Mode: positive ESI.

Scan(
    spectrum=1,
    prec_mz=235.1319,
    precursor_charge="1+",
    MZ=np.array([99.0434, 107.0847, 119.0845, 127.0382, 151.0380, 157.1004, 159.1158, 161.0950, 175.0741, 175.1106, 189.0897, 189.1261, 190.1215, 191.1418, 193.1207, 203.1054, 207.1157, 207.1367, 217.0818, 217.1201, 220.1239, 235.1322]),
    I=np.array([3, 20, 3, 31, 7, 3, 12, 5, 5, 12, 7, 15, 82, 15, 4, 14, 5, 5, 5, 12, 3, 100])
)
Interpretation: Fragment formulas: 217.1201 C14H17O2+, 203.1054 C13H15O2+, 191.1418 C13H19O+, 189.1261 C13H17O+, 127.0382 C6H7O3+, 107.0847 C8H11+. Composition C14H19O3+; not identified further. RT 257 s.

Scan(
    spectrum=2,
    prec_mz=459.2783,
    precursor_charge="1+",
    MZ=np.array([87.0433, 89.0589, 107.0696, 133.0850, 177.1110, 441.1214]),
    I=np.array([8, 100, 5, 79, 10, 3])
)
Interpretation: Fragments: 133.0850 C6H13O3+, 89.0589 C4H9O2+. [M+H]+ of C20H42O11, probably decaethylene glycol, OCCOCCOCCOCCOCCOCCOCCOCCOCCOCCO. RT 114 s.
Chance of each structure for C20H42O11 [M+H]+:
- decaethylene glycol, OCCOCCOCCOCCOCCOCCOCCOCCOCCOCCO: 0.71
- something else: 0.29

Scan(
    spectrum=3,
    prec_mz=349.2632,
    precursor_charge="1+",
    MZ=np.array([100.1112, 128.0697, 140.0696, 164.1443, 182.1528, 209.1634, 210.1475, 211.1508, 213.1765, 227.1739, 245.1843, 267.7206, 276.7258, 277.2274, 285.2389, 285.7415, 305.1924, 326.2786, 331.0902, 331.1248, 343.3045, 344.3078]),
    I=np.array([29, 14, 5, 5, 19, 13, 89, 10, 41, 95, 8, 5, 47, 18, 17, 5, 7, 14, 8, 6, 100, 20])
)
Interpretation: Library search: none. No formula scored well. Small ions: 128.0697 C6H10NO2+, 100.1112 C6H14N+. RT 245 s.

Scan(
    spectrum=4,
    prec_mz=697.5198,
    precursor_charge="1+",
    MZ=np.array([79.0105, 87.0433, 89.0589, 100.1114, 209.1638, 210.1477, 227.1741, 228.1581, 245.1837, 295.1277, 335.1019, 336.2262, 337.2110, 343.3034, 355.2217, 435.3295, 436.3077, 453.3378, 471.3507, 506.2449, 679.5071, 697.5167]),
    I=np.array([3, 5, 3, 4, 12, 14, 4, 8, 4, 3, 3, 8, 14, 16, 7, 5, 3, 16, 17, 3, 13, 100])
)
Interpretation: Fragment formulas: 471.3507 C24H47N4O5+, 343.3034 C18H39N4O2+, 210.1477 C12H20NO2+. [M+H]+ of C36H68N6O7, probably NCCCCCCNC(=O)CCCCC(=O)NCCCCCCNC(=O)CCCCC(=O)NCCCCCCNC(=O)CCCCC(=O)O. Class: Fatty Acyls. RT 246 s.
Chance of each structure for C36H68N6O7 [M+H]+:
- NCCCCCCNC(=O)CCCCC(=O)NCCCCCCNC(=O)CCCCC(=O)NCCCCCCNC(=O)CCCCC(=O)O: 0.82
- something else: 0.18

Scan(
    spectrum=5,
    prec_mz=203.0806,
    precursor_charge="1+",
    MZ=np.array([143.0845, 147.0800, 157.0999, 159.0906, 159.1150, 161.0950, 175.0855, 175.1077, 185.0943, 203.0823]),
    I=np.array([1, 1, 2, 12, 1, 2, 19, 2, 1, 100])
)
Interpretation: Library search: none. Ranked ion formulas (unconfirmed): C11H11N2O2+ (57% of fragment height). If C11H11N2O2+: main product ions: 175.0855 C10H11N2O+, 159.0906 C10H11N2+. Losses from the precursor: CO to 175.0855, CO2 to 159.0906. RT 306 s.

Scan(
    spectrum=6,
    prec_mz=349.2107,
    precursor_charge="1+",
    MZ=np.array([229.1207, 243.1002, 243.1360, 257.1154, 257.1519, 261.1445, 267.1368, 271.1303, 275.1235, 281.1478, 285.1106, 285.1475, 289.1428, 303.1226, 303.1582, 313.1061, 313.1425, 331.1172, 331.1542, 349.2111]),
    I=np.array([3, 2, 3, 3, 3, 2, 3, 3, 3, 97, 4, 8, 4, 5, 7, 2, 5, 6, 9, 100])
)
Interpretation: Composition C19H29N2O4+; not identified further. A better scan would help confirm this. RT 271 s.

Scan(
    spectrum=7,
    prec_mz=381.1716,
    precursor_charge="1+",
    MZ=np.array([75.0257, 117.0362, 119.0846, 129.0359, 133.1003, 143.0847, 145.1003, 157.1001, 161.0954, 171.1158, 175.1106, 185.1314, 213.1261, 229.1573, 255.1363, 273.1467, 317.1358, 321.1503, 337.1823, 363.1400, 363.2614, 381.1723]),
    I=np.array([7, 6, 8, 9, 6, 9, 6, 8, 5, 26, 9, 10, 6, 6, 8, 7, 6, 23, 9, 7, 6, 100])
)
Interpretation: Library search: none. Ranked ion formulas (unconfirmed): C20H29O5S+ (86% of fragment height). If C20H29O5S+: fragment formulas: 321.1503 C18H25O3S+, 185.1314 C14H17+, 171.1158 C13H15+. Losses from the precursor: C2H4O2 to 321.1503. RT 290 s.

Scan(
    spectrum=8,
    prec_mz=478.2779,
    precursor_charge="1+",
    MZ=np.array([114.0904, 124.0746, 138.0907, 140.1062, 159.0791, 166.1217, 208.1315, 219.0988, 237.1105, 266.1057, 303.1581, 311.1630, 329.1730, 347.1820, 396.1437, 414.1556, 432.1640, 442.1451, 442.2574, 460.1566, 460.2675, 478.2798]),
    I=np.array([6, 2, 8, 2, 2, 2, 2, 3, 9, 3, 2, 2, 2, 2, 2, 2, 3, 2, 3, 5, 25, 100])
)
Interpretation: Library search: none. No formula scored well. Small ions: 138.0907 C8H12NO+, 124.0746 C7H10NO+, 114.0904 C6H12NO+. RT 228 s.

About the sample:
Source given for the study: environmental samples
MS platform: LTQ Orbitrap Elite
Run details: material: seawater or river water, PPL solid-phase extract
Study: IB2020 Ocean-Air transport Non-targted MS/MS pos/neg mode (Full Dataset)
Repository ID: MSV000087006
